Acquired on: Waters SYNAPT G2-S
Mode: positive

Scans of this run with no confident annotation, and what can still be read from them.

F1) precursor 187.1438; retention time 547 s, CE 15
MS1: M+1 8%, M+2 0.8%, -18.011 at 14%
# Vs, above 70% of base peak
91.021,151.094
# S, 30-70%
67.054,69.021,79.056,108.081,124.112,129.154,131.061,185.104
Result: By mass alone: 124.112 C8H14N+. No confident formula. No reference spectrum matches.

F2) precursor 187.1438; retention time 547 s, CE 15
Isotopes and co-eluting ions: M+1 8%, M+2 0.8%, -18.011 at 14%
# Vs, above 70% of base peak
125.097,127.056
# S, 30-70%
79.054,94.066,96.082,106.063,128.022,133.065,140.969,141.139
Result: Precursor loses CH2O2 to 141.139, C3H9NO2 to 96.082. By mass alone: 141.139 C8H17N2+, 96.082 C6H10N+. No confident formula. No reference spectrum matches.

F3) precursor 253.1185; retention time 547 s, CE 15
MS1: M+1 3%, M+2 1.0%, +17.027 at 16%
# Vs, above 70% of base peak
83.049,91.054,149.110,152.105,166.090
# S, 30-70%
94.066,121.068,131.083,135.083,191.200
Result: By mass alone: 94.066 C6H8N+. No confident formula. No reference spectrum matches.

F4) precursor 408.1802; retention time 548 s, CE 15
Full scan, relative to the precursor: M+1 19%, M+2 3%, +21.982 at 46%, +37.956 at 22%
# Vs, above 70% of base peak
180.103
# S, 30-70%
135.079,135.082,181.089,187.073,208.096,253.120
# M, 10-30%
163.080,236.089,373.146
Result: Precursor loses H2O + NH3 to 373.146. No confident formula. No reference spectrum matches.

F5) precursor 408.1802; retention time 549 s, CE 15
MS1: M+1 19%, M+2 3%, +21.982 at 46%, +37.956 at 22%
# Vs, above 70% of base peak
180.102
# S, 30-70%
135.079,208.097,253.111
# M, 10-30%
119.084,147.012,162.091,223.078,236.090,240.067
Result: Candidate ion formulas, none certain: C16H30N3O7S+, score 0.09. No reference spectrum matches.

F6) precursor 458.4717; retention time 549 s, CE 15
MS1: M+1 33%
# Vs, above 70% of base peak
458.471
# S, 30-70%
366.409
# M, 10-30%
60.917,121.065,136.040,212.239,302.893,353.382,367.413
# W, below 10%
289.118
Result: Ion C32H60N+, likely [M]+ of C32H60N; structure open.

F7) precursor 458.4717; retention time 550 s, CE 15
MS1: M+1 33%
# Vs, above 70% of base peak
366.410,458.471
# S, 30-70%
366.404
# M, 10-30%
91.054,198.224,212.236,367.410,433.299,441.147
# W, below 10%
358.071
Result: Ion formula probably C32H60N+.
Peaks:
- 91.054: C7H7+
- 212.236: C14H30N+
- 366.404: C25H52N+ loss of C7H8
- 366.410: C25H52N+ loss of C7H8
- 458.471: C32H60N+ precursor
Ranked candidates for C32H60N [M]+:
- benzyl-didodecyl-methylazanium, CCCCCCCCCCCC[N+](C)(CCCCCCCCCCCC)Cc1ccccc1: 0.38
- other: 0.62

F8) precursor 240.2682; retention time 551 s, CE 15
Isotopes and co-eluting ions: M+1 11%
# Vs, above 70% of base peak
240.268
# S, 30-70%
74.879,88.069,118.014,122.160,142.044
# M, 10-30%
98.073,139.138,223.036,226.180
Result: Ion formula probably C16H34N+. May be an in-source fragment. Much of the strong signal is not assigned to this ion.

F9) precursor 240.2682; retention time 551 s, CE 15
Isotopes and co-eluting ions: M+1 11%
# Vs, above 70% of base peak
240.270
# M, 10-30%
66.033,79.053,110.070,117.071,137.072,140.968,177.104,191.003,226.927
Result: Ion formula probably C16H34N+. May be an in-source fragment.

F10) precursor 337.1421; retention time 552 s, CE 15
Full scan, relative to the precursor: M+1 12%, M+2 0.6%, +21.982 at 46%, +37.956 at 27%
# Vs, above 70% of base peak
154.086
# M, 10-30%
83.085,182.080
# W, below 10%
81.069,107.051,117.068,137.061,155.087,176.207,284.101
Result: By mass alone: 83.085 C6H11+. Candidate ion formulas, none certain: C13H25N2O6S+, score 0.10. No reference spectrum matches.

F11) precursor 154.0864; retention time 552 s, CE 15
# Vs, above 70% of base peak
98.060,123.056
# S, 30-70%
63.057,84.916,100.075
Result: Ion formula probably C8H12NO2+.

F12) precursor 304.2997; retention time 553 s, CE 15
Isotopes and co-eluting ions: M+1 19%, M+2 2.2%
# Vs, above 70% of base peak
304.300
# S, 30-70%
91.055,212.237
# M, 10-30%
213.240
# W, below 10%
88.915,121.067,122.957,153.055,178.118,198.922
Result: Tentatively Benzododecinium, CCCCCCCCCCCC[N+](C)(C)Cc1ccccc1 or a related isomer (C21H38N, [M]+). A better scan would help confirm this.
Peaks:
- 91.055: C7H7+
- 212.237: C14H30N+ loss of C7H8
- 304.300: C21H38N+ precursor
Ranked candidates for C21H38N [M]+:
- Benzododecinium, CCCCCCCCCCCC[N+](C)(C)Cc1ccccc1: 0.58
- benzyl-butyl-methyl-nonylazanium, CCCCCCCCC[N+](C)(CCCC)Cc1ccccc1: 0.06
- other: 0.36

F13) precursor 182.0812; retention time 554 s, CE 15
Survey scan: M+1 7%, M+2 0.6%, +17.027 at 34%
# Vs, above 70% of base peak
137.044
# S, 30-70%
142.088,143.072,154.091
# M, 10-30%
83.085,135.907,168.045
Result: Ion formula probably C9H12NO3+. Much of the strong signal is not assigned to this ion.

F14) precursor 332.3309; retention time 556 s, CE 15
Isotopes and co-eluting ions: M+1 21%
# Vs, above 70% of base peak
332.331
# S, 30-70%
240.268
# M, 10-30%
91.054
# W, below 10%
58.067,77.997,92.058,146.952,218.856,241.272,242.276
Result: Benzyl-dimethyl-tetradecylammonium, CCCCCCCCCCCCCC[N+](C)(C)Cc1ccccc1 or a close isomer (C23H42N, [M]+). A better scan would help confirm this.
Peaks:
- 91.054: C7H7+
- 240.268: C16H34N+ loss of C7H8
- 332.331: C23H42N+ precursor
Ranked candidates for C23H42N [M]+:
- Benzyl-dimethyl-tetradecylammonium, CCCCCCCCCCCCCC[N+](C)(C)Cc1ccccc1: 0.90
- other: 0.10

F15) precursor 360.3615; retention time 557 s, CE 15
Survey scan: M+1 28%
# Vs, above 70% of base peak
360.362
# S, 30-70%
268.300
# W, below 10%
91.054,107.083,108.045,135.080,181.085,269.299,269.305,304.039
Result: Tentatively Cetalkonium, CCCCCCCCCCCCCCCC[N+](C)(C)Cc1ccccc1 or a related isomer (C25H46N, [M]+).
Peaks:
- 91.054: C7H7+
- 107.083: C8H11+
- 268.300: C18H38N+ loss of C7H8
- 360.362: C25H46N+ precursor
Ranked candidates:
- Cetalkonium, CCCCCCCCCCCCCCCC[N+](C)(C)Cc1ccccc1 as [M]+: 0.62
- N-benzyloctadecan-1-amine, CCCCCCCCCCCCCCCCCCNCc1ccccc1 as [M+H]+: 0.03
- other: 0.35

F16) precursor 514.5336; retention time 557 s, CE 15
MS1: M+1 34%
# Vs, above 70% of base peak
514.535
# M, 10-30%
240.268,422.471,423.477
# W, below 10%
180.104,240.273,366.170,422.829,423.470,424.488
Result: Ion formula probably C36H68N+.

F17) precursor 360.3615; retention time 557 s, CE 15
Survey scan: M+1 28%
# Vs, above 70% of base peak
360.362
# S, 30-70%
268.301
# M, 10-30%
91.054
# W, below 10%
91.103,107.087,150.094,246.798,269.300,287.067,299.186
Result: Tentatively Cetalkonium, CCCCCCCCCCCCCCCC[N+](C)(C)Cc1ccccc1 or a related isomer (C25H46N, [M]+). A better scan would help confirm this.
Peaks:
- 91.054: C7H7+
- 107.087: C8H11+
- 268.301: C18H38N+ loss of C7H8
- 360.362: C25H46N+ precursor
Ranked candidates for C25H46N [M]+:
- Cetalkonium, CCCCCCCCCCCCCCCC[N+](C)(C)Cc1ccccc1: 0.58
- other: 0.42

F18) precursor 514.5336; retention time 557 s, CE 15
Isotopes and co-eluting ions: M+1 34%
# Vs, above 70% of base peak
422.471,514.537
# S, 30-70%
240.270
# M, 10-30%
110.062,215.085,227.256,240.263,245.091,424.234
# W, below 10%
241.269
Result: Candidate ion formulas, none certain: C36H68N+, score 0.19. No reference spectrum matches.

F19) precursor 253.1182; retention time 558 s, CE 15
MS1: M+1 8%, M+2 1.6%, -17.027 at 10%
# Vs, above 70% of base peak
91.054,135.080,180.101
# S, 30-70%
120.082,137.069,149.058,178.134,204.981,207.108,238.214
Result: Ion formula probably C12H17N2O4+. The call may need more than this one scan.
Peaks:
- 91.054: C7H7+
- 120.082: C8H10N+
- 135.080: C9H11O+
- 137.069: C7H9N2O+
- 149.058: C9H9O2+
- 180.101: C10H14NO2+ loss of C2H3NO2
Ranked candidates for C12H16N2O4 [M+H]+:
- Ser-phe, NC(CO)C(=O)NC(Cc1ccccc1)C(=O)O: 0.22
- other: 0.78

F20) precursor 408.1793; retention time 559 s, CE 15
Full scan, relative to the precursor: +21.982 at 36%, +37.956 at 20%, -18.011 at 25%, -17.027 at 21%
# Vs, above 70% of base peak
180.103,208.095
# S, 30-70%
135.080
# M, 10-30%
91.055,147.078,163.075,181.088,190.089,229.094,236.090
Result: No confident formula. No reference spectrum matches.

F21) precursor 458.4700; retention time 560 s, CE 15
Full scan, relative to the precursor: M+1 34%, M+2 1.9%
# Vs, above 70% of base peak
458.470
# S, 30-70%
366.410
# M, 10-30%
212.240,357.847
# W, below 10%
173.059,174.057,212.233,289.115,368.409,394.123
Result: Ion formula probably C32H60N+.

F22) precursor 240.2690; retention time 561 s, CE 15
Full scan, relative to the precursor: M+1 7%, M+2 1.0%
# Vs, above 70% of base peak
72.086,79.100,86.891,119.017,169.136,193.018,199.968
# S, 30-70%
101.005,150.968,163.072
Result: Ion formula probably C16H34N+. May be an in-source fragment. Much of the strong signal is not assigned to this ion.

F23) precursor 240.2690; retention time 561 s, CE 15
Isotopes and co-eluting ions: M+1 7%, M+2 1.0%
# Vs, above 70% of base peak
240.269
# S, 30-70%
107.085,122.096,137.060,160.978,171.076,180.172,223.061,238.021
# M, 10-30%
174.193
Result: The ion is C16H34N+. May be an in-source fragment. Much of the strong signal is not assigned to this ion.

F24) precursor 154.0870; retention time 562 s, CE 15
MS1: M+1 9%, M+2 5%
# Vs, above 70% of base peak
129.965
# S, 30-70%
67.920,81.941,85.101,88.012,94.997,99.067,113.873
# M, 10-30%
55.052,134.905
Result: Ion formula probably C8H12NO2+. A better scan would help confirm this. Much of the strong signal is not assigned to this ion.

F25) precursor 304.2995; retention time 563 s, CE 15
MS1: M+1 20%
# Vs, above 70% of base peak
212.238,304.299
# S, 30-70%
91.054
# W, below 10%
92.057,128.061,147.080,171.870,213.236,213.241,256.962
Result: Tentatively Benzododecinium, CCCCCCCCCCCC[N+](C)(C)Cc1ccccc1 or a related isomer (C21H38N, [M]+).
Peaks:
- 91.054: C7H7+
- 212.238: C14H30N+ loss of C7H8
- 304.299: C21H38N+ precursor
Ranked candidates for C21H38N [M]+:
- Benzododecinium, CCCCCCCCCCCC[N+](C)(C)Cc1ccccc1: 0.62
- benzyl-butyl-methyl-nonylazanium, CCCCCCCCC[N+](C)(CCCC)Cc1ccccc1: 0.06
- other: 0.32

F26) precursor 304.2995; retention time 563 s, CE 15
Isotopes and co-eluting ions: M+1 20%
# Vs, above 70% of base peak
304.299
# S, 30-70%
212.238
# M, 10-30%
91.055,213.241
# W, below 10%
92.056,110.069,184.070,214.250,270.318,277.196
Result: Tentatively Benzododecinium, CCCCCCCCCCCC[N+](C)(C)Cc1ccccc1 or a related isomer (C21H38N, [M]+). Likely class: Benzene and substituted derivatives. A better scan would help confirm this.
Peaks:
- 91.055: C7H7+
- 212.238: C14H30N+ loss of C7H8
- 214.250: C14H32N+ loss of C7H6
- 304.299: C21H38N+ precursor
Ranked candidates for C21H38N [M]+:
- Benzododecinium, CCCCCCCCCCCC[N+](C)(C)Cc1ccccc1: 0.58
- benzyl-butyl-methyl-nonylazanium, CCCCCCCCC[N+](C)(CCCC)Cc1ccccc1: 0.05
- other: 0.37

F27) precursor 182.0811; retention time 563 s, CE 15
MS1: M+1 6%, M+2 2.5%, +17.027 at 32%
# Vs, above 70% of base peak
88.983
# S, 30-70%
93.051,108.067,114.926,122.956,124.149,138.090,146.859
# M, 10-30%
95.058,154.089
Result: Ion formula probably C9H12NO3+. A better scan would help confirm this. Much of the strong signal is not assigned to this ion.

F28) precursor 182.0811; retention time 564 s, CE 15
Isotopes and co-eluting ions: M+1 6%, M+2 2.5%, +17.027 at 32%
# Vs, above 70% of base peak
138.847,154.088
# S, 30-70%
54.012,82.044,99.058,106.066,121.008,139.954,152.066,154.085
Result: Ion formula probably C9H12NO3+. A better scan would help confirm this. Much of the strong signal is not assigned to this ion.

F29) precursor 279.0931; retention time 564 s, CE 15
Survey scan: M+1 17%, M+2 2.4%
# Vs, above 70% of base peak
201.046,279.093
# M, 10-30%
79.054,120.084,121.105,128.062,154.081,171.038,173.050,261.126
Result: [M+H]+ of C18H15OP; best candidate, uncertain: Triphenylphosphine oxide, O=P(c1ccccc1)(c1ccccc1)c1ccccc1. Likely class: Benzene and substituted derivatives.
Peaks:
- 201.046: C12H10OP+ loss of C6H6
- 279.093: C18H16OP+ precursor
Ranked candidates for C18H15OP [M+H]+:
- Triphenylphosphine oxide, O=P(c1ccccc1)(c1ccccc1)c1ccccc1: 0.62
- other: 0.38

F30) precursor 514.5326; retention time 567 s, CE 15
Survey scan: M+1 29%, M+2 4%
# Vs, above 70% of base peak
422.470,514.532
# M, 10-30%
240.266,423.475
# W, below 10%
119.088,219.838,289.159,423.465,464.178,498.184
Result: Ion formula probably C36H68N+.
Peaks:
- 240.266: C16H34N+
- 422.470: C29H60N+ loss of C7H8
- 514.532: C36H68N+ precursor
Ranked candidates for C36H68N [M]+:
- benzyl-methyl-di(tetradecyl)azanium, CCCCCCCCCCCCCC[N+](C)(CCCCCCCCCCCCCC)Cc1ccccc1: 0.29
- other: 0.71

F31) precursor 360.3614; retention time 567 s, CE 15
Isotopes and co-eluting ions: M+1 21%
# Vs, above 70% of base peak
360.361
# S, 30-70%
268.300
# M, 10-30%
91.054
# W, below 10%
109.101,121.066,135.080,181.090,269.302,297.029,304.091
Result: Tentatively Cetalkonium, CCCCCCCCCCCCCCCC[N+](C)(C)Cc1ccccc1 or a related isomer (C25H46N, [M]+). A better scan would help confirm this.
Peaks:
- 91.054: C7H7+
- 109.101: C8H13+
- 268.300: C18H38N+ loss of C7H8
- 360.361: C25H46N+ precursor
Ranked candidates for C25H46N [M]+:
- Cetalkonium, CCCCCCCCCCCCCCCC[N+](C)(C)Cc1ccccc1: 0.58
- benzyl-decyl-heptyl-methylazanium, CCCCCCCCCC[N+](C)(CCCCCCC)Cc1ccccc1: 0.03
- other: 0.39

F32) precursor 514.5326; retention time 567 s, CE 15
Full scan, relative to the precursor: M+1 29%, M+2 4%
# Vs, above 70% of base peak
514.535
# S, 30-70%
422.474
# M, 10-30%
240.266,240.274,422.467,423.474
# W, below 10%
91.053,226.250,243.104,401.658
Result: Ion formula probably C36H68N+.
Peaks:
- 91.053: C7H7+
- 226.250: C15H32N+
- 240.266: C16H34N+
- 422.467: C29H60N+ loss of C7H8
- 422.474: C29H60N+ loss of C7H8
- 514.535: C36H68N+ precursor
Ranked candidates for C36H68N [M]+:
- benzyl-methyl-di(tetradecyl)azanium, CCCCCCCCCCCCCC[N+](C)(CCCCCCCCCCCCCC)Cc1ccccc1: 0.37
- other: 0.63

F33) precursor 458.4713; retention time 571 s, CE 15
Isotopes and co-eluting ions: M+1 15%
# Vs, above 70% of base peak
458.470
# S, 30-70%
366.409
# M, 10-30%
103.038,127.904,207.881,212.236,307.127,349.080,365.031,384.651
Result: Ion formula probably C32H60N+. A better scan would help confirm this.

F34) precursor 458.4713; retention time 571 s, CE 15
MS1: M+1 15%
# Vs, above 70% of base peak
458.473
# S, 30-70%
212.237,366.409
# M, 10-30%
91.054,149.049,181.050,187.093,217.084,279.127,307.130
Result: Ion C32H60N+, likely [M]+ of C32H60N; structure open.
